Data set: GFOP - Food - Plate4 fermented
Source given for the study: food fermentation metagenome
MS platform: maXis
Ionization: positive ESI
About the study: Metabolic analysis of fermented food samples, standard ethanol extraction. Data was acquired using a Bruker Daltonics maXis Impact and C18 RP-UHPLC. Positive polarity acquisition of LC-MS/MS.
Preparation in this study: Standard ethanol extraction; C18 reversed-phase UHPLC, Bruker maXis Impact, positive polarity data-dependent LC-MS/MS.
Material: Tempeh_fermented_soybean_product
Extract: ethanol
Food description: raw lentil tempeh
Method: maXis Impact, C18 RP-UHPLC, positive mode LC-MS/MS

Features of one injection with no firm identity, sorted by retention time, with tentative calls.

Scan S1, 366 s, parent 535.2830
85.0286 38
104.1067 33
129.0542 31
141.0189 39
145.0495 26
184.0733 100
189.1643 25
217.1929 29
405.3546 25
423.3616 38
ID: Small ions: 104.1067 C5H14NO+. Commonly read as 104.1067 (choline), though other structures fit.

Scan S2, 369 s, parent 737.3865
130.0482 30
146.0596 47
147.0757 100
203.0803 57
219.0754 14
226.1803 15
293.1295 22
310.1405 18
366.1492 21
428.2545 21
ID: Tentative formulas, best first: C37H57N2O13+ 0.17.

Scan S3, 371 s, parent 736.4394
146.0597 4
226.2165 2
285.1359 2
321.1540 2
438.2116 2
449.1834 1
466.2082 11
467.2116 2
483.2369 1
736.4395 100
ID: Tentative formulas, best first: C36H67NO12P+ 0.21.

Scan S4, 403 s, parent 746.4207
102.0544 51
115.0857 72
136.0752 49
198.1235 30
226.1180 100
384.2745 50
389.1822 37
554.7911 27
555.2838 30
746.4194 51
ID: Small ions: 115.0857 C5H11N2O+, 102.0544 C4H8NO2+.

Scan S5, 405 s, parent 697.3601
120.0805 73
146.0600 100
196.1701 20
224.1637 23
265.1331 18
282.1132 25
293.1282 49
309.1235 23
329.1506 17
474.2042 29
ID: Best ion formula, uncertain: C40H49N4O7+.
Peaks:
- 293.1282 C18H17N2O2+
- 282.1132 C17H16NO3+
- 265.1331 C17H17N2O+
- 224.1637 C13H22NO2+
- 196.1701 C12H22NO+
- 146.0600 C9H8NO+
- 120.0805 C8H10N+

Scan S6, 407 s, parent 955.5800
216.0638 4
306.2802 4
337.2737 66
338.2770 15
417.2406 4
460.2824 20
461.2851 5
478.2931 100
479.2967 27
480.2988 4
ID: Best ion formula, uncertain: C46H89N2O14P2+. Class: Glycerophospholipids.
Peaks:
- 306.2802 C20H36NO+

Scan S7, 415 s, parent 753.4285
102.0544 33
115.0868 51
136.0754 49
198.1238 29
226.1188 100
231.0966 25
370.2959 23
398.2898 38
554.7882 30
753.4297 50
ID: Small ions: 115.0868 C5H11N2O+, 102.0544 C4H8NO2+.

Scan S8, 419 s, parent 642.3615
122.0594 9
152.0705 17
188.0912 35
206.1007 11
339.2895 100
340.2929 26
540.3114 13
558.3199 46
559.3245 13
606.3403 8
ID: Tentative formulas, best first: C29H57NO12P+ 0.47; C36H52NO9+ 0.46.

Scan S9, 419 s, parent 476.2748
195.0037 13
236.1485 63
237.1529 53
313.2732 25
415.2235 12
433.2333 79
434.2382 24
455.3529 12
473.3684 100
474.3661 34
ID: Ion formula C21H44NNaO7P+; adduct and structure open. This scan alone may not settle the call.

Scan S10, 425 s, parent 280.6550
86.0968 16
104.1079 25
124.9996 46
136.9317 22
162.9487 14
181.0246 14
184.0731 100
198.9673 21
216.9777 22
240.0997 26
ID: No annotation.

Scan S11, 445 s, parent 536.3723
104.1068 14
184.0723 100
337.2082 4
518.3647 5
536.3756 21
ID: Probably LPC 19:1, C27H54NO7P, as [M+H]+.
Peaks:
- 536.3756 C27H55NO7P+ precursor
- 518.3647 C27H53NO6P+
- 184.0723 C5H15NO4P+
- 104.1068 C5H14NO+

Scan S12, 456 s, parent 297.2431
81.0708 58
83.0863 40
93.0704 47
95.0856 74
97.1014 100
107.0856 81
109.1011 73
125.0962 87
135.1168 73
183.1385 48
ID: A weak lead: FA 18:2;O, C18H32O3, [M+H]+.
Peaks:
- 183.1385 C11H19O2+
- 135.1168 C10H15+
- 125.0962 C8H13O+
- 109.1011 C8H13+
- 107.0856 C8H11+
- 97.1014 C7H13+
- 95.0856 C7H11+
- 93.0704 C7H9+
- 83.0863 C6H11+
- 81.0708 C6H9+

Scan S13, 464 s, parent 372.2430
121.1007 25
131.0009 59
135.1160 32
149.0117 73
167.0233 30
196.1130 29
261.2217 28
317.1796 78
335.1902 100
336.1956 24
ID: Not annotated.

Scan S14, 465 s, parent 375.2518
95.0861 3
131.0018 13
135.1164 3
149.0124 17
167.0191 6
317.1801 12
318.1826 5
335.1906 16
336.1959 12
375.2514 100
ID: Ion formula C21H36NaO4+; adduct and structure open. Another ion of the same compound would help confirm this.

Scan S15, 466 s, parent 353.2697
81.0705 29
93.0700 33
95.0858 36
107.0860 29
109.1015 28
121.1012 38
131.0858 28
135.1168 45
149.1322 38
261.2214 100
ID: Probably MG 18:3, C21H36O4, as [M+H]+.
Peaks:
- 261.2214 C18H29O+
- 149.1322 C11H17+
- 135.1168 C10H15+
- 131.0858 C10H11+
- 121.1012 C9H13+
- 109.1015 C8H13+
- 107.0860 C8H11+
- 95.0858 C7H11+
- 93.0700 C7H9+
- 81.0705 C6H9+
